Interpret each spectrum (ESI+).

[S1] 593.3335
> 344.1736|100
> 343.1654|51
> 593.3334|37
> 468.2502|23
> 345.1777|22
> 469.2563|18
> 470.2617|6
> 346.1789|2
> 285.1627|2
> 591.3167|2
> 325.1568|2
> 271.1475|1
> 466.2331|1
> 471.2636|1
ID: Likely formula C33H44N4O6 ([M+H]+, ion C33H45N4O6+). Class: Tetrapyrroles and derivatives. It comes off at 4.2 min.
Assigned peaks: m/z 343.1654 C19H23N2O4+; m/z 344.1736 C19H24N2O4+•; m/z 468.2502 C26H34N3O5+ loss of C7H11NO; m/z 469.2563 C26H35N3O5+•; m/z 593.3334 C33H45N4O6+ precursor
Ranked candidates for C33H44N4O6 [M+H]+: CCC1=C(C)C(Cc2[nH]c(C=C3N=C(CC4NC(=O)C(C)C4CC)C(C)=C3CCC(=O)O)c(CCC(=O)O)c2C)NC1=O (in silico), p=16%; none of these, p=84%

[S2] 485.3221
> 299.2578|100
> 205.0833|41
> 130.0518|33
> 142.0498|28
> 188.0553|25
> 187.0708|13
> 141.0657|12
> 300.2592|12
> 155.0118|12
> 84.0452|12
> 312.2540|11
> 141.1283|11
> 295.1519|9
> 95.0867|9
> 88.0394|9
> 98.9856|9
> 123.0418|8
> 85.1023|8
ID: Likely formula C25H44N2O7 ([M+H]+, ion C25H45N2O7+). Class: Carboxylic acids and derivatives. This scan alone may not settle the call. It comes off at 6.0 min.
Assigned peaks: m/z 84.0452 C4H6NO+; m/z 85.1023 C6H13+; m/z 88.0394 C3H6NO2+; m/z 95.0867 C7H11+; m/z 141.0657 C6H9N2O2+; m/z 141.1283 C9H17O+; m/z 142.0498 C6H8NO3+; m/z 188.0553 C7H10NO5+; m/z 205.0833 C7H13N2O5+; m/z 295.1519 C11H23N2O7+ loss of C14H22; m/z 299.2578 C18H35O3+ loss of C7H10N2O4; m/z 312.2540 C18H34NO3+ loss of C7H11NO4

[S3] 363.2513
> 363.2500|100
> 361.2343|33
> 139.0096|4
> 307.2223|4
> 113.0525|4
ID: Best ion formula, uncertain: C20H36NaO4+. It comes off at 5.6 min.

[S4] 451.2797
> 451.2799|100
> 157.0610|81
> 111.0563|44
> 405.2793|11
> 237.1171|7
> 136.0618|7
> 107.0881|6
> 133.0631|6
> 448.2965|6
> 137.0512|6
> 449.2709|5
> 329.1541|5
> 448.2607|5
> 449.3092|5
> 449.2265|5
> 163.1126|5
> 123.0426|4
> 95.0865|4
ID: Best ion formula, uncertain: C24H39N2O6+. This scan alone may not settle the call. It comes off at 4.6 min.
Assigned peaks: m/z 95.0865 C7H11+; m/z 111.0563 C5H7N2O+; m/z 136.0618 C4H10NO4+; m/z 157.0610 C6H9N2O3+; m/z 163.1126 C11H15O+; m/z 451.2799 C24H39N2O6+ precursor

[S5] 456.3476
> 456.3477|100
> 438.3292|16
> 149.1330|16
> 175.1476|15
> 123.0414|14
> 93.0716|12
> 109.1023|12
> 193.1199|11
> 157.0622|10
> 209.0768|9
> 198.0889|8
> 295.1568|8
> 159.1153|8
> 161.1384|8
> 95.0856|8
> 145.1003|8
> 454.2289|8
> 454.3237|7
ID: Best ion formula, uncertain: C29H46NO3+. It comes off at 4.8 min.

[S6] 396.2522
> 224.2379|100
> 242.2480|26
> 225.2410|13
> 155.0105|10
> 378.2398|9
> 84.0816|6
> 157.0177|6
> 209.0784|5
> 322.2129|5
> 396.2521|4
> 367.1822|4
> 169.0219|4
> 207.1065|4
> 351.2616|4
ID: Likely formula C18H38NO6P ([M+H]+, ion C18H39NO6P+). It comes off at 5.6 min.
Assigned peaks: m/z 84.0816 C5H10N+; m/z 155.0105 C3H8O5P+; m/z 224.2379 C15H30N+ loss of C3H9O6P; m/z 242.2480 C15H32NO+ loss of C3H7O5P; m/z 378.2398 C18H37NO5P+ loss of H2O; m/z 396.2521 C18H39NO6P+ precursor

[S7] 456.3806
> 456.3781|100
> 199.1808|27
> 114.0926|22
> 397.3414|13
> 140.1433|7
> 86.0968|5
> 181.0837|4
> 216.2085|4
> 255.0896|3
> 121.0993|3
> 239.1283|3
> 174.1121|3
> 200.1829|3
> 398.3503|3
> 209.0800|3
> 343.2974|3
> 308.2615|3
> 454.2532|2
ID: Small ions: 140.1433 C9H18N+, 114.0926 C6H12NO+, 86.0968 C5H12N+. It comes off at 4.4 min.

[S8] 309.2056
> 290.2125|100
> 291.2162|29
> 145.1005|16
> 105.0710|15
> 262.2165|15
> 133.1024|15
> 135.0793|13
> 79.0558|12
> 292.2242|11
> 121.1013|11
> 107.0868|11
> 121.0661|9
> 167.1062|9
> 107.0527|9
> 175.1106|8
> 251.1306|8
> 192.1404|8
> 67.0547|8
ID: Best ion formula, uncertain: C18H29O4+. This scan alone may not settle the call. It comes off at 4.2 min.

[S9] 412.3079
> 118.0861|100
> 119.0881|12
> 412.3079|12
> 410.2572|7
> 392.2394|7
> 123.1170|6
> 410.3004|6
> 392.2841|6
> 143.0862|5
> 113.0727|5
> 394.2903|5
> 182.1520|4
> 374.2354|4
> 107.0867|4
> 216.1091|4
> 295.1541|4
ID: Best ion formula, uncertain: C23H42NO5+. This scan alone may not settle the call. It comes off at 4.9 min.
Assigned peaks: m/z 107.0867 C8H11+; m/z 118.0861 C5H12NO2+; m/z 123.1170 C9H15+; m/z 143.0862 C11H11+

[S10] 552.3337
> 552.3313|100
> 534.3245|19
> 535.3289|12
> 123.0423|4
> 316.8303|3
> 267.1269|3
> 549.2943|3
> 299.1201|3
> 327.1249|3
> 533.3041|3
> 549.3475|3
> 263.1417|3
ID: Best ion formula, uncertain: C33H46NO6+. This scan alone may not settle the call. It comes off at 5.1 min.
Assigned peaks: m/z 267.1269 C17H17NO2+•; m/z 327.1249 C19H19O5+; m/z 534.3245 C33H44NO5+ loss of H2O; m/z 535.3289 C33H45NO5+•; m/z 552.3313 C33H46NO6+ precursor

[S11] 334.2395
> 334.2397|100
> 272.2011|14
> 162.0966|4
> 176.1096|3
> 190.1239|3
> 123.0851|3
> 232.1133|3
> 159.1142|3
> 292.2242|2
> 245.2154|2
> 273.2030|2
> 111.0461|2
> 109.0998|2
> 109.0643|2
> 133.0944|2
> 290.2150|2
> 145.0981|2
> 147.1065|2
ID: The ion is C20H32NO3+. This scan alone may not settle the call. It comes off at 4.3 min.

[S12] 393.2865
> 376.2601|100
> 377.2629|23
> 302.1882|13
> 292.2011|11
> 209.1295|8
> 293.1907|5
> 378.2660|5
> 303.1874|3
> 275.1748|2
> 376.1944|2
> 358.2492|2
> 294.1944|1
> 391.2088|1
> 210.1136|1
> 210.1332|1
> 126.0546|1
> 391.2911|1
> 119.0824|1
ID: Tentatively CC(C)(C)C(=O)Nc1cc(NC(=O)C(C)(C)C)cc(NC(=O)C(C)(C)C)c1 (C21H33N3O3, [M+NH4]+). Class: Benzene and substituted derivatives. It comes off at 5.5 min.
Assigned peaks: m/z 209.1295 C11H17N2O2+ loss of C10H20N2O; m/z 302.1882 C19H26O3+•; m/z 376.2601 C21H34N3O3+ loss of NH3
Ranked candidates for C21H33N3O3 [M+NH4]+: CC(C)(C)C(=O)Nc1cc(NC(=O)C(C)(C)C)cc(NC(=O)C(C)(C)C)c1, p=67%; N-[3,5-bis(2-methylbutanoylamino)phenyl]-2-methylbutanamide, CCC(C)C(=O)Nc1cc(NC(=O)C(C)CC)cc(NC(=O)C(C)CC)c1, p=5%; none of these, p=28%

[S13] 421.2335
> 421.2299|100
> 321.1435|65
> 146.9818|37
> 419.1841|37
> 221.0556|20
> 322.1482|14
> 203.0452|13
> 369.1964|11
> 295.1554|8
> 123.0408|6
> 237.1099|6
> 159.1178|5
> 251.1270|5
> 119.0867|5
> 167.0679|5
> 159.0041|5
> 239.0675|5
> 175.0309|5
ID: Small ions: 159.1178 C12H15+, 119.0867 C9H11+. It comes off at 6.6 min.

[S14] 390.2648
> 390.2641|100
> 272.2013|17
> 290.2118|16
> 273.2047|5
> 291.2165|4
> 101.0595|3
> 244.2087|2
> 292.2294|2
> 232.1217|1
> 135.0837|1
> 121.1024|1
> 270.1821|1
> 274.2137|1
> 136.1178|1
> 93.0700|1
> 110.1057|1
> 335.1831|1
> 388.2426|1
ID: Likely formula C23H35NO4 ([M+H]+, ion C23H36NO4+). It comes off at 4.5 min.
Assigned peaks: m/z 93.0700 C7H9+; m/z 101.0595 C5H9O2+; m/z 121.1024 C9H13+; m/z 272.2013 C18H26NO+ loss of C5H10O3; m/z 290.2118 C18H28NO2+ loss of C5H8O2; m/z 292.2294 C18H30NO2+ loss of C5H6O2; m/z 390.2641 C23H36NO4+ precursor

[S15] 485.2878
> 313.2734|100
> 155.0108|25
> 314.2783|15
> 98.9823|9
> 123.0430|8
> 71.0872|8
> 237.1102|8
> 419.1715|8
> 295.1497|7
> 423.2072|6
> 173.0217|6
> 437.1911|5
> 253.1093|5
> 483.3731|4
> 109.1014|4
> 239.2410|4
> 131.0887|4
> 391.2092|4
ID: Tentatively the lipid LPG 16:0 (C22H45O9P, [M+H]+). This scan alone may not settle the call. It comes off at 6.7 min.
Assigned peaks: m/z 109.1014 C8H13+; m/z 155.0108 C3H8O5P+; m/z 173.0217 C3H10O6P+; m/z 253.1093 C13H17O5+; m/z 313.2734 C19H37O3+ loss of C3H9O6P; m/z 391.2092 C15H36O9P+ loss of C7H10

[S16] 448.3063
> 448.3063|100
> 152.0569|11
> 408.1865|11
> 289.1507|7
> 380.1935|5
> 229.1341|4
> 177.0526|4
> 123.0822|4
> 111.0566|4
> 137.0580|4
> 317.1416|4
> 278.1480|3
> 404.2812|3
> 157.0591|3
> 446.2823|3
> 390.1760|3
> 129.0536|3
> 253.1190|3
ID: Best ion formula, uncertain: C26H42NO5+. It comes off at 4.7 min.

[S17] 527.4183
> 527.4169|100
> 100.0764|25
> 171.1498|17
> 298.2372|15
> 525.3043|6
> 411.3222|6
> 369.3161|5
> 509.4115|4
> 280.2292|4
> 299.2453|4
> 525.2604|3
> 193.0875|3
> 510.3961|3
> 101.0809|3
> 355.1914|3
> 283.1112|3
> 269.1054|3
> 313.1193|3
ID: Likely formula C28H54N4O5 ([M+H]+, ion C28H55N4O5+). It comes off at 4.4 min.
Assigned peaks: m/z 100.0764 C5H10NO+; m/z 171.1498 C9H19N2O+; m/z 193.0875 C11H13O3+; m/z 280.2292 C17H30NO2+; m/z 299.2453 C15H31N4O2+; m/z 369.3161 C26H41O+ loss of C2H14N4O4; m/z 411.3222 C23H43N2O4+ loss of C5H12N2O; m/z 509.4115 C28H53N4O4+ loss of H2O; m/z 527.4169 C28H55N4O5+ precursor

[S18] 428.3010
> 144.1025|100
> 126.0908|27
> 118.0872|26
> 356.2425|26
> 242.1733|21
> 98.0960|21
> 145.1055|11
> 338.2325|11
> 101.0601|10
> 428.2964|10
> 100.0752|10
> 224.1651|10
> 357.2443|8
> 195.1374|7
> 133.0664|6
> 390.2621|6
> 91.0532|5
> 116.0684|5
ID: Best ion formula, uncertain: C23H42NO6+. It comes off at 4.3 min.
Assigned peaks: m/z 98.0960 C6H12N+; m/z 100.0752 C5H10NO+; m/z 101.0601 C5H9O2+; m/z 118.0872 C5H12NO2+; m/z 126.0908 C7H12NO+; m/z 144.1025 C7H14NO2+; m/z 224.1651 C13H22NO2+; m/z 338.2325 C19H32NO4+ loss of C4H10O2; m/z 356.2425 C19H34NO5+ loss of C4H8O

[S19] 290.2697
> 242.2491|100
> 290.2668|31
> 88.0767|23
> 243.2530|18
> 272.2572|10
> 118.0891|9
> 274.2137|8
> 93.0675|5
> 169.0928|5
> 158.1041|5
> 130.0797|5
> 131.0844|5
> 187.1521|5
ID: Best ion formula, uncertain: C16H36NO3+. It comes off at 5.3 min.
Assigned peaks: m/z 88.0767 C4H10NO+; m/z 242.2491 C15H32NO+ loss of CH4O2; m/z 290.2668 C16H36NO3+ precursor
Ranked candidates for C16H36NO3 [M]+: dodecyl-hydroxy-bis(2-hydroxyethyl)azanium, CCCCCCCCCCCC[N+](O)(CCO)CCO, p=43%; none of these, p=57%

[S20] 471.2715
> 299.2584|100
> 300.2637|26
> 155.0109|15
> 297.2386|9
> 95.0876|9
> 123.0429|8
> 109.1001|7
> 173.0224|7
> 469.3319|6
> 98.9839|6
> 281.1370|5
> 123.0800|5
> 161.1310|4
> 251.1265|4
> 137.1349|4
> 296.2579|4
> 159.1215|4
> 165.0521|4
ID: Tentatively the lipid LPG 15:0 (C21H43O9P, [M+H]+). This scan alone may not settle the call. It comes off at 6.3 min.
Assigned peaks: m/z 98.9839 H4O4P+; m/z 123.0800 C8H11O+; m/z 155.0109 C3H8O5P+; m/z 173.0224 C3H10O6P+; m/z 299.2584 C18H35O3+ loss of C3H9O6P

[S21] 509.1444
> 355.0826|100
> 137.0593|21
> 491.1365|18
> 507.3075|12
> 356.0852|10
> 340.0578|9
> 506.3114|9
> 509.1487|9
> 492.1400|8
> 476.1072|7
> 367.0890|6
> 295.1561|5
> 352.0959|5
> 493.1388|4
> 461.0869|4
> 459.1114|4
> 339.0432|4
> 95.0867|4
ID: Likely formula C27H24O10 ([M+H]+, ion C27H25O10+). It comes off at 4.3 min.
Assigned peaks: m/z 355.0826 C19H15O7+ loss of C8H10O3; m/z 461.0869 C25H17O9+ loss of C2H8O; m/z 491.1365 C27H23O9+ loss of H2O; m/z 509.1487 C27H25O10+ precursor
Ranked candidates for C27H24O10 [M+H]+: COc1cc(C2c3c(cc(OC)c(O)c3OC)-c3oc4cc(O)cc(O)c4c(=O)c3C2CO)ccc1O, p=14%; none of these, p=86%

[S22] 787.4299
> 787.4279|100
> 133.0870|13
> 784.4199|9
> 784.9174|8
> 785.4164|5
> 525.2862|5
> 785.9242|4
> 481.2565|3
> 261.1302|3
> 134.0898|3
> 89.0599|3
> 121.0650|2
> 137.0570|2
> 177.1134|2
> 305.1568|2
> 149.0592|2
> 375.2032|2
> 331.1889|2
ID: Small ions: 133.0870 C6H13O3+, 89.0599 C4H9O2+. It comes off at 4.1 min.

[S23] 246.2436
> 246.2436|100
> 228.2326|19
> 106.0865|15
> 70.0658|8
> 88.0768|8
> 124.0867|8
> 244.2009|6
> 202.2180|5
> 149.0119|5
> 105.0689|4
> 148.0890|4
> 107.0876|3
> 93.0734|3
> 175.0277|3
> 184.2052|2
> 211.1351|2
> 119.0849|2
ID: The ion is C14H32NO2+. This scan alone may not settle the call. It comes off at 4.5 min.
Assigned peaks: m/z 202.2180 C12H28NO+ loss of C2H4O; m/z 228.2326 C14H30NO+ loss of H2O; m/z 246.2436 C14H32NO2+ precursor

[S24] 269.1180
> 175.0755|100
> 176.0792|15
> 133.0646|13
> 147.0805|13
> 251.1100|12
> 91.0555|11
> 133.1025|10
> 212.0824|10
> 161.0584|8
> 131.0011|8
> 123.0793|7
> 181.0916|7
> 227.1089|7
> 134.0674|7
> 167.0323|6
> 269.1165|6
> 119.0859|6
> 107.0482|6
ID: Best ion formula, uncertain: C17H17O3+. This scan alone may not settle the call. It comes off at 4.4 min.
Assigned peaks: m/z 91.0555 C7H7+ loss of C10H10O3; m/z 119.0859 C9H11+ loss of C8H6O3; m/z 133.0646 C9H9O+ loss of C8H8O2; m/z 133.1025 C10H13+ loss of C7H4O3; m/z 147.0805 C10H11O+ loss of C7H6O2; m/z 175.0755 C11H11O2+ loss of C6H6O; m/z 227.1089 C15H15O2+ loss of C2H2O; m/z 269.1165 C17H17O3+ precursor

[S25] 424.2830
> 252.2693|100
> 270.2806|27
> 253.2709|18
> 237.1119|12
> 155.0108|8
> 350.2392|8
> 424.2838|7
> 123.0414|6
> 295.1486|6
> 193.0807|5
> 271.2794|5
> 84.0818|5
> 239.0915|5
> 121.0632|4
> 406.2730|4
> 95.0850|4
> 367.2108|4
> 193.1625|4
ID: Likely formula C20H42NO6P ([M+H]+, ion C20H43NO6P+). Class: Glycerophospholipids. It comes off at 6.2 min.
Assigned peaks: m/z 84.0818 C5H10N+; m/z 95.0850 C7H11+; m/z 155.0108 C3H8O5P+; m/z 252.2693 C17H34N+ loss of C3H9O6P; m/z 270.2806 C17H36NO+ loss of C3H7O5P; m/z 406.2730 C20H41NO5P+ loss of H2O; m/z 424.2838 C20H43NO6P+ precursor

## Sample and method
Species: Rhinoceros unicornis
Acquired on: maXis
Study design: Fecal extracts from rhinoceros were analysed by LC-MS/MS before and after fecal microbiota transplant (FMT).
Extract: methanol
Method: maXis C18 UHPLC positive
Material: feces
Study: SD Zoo - Rhino FMT - Maxis
